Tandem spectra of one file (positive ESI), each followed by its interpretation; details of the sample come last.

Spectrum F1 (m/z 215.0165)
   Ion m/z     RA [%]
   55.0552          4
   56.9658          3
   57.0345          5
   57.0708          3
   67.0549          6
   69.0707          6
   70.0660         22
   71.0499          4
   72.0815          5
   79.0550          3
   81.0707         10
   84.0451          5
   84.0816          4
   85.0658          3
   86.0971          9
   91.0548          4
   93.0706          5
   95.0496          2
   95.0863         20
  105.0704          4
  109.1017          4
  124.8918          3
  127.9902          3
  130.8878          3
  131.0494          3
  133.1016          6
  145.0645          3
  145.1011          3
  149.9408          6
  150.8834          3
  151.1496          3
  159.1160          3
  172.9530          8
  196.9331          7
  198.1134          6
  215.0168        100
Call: Small ions: 57.0345 C3H5O+. Eluted at 0.5 min.

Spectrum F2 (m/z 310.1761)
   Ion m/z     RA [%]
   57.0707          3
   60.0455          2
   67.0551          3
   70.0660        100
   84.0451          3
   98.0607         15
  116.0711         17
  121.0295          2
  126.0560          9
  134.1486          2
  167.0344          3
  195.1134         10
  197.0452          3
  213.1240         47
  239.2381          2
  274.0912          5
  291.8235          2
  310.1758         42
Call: [M+H]+ of C15H23N3O4; probably Pro-Pro-Pro, O=C(O)C1CCCN1C(=O)C1CCCN1C(=O)C1CCCN1 or a near isomer. Likely class: Polypeptides. Confidence 0.78. Eluted at 0.5 min.
Peaks:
70.0660 = C4H8N+
98.0607 = C5H8NO+
116.0711 = C5H10NO2+ loss of C10H14N2O2
126.0560 = C6H8NO2+ loss of C9H16N2O2
195.1134 = C10H15N2O2+ loss of C5H9NO2
213.1240 = C10H17N2O3+ loss of C5H7NO
310.1758 = precursor
Structure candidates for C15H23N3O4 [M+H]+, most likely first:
Pro-Pro-Pro, O=C(O)C1CCCN1C(=O)C1CCCN1C(=O)C1CCCN1, p=78%
something else, p=22%

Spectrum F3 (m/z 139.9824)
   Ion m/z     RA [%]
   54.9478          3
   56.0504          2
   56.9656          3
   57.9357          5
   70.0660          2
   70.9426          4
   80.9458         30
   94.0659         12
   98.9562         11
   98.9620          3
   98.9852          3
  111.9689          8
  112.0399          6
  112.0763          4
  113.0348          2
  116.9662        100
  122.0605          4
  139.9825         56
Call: Reads as inorganic or metal-containing ion. Confidence 0.80. Eluted at 0.5 min.

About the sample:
Acquired on: Q Exactive Plus
Method: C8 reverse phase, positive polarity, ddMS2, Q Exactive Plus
Run type: pooled QC
Study: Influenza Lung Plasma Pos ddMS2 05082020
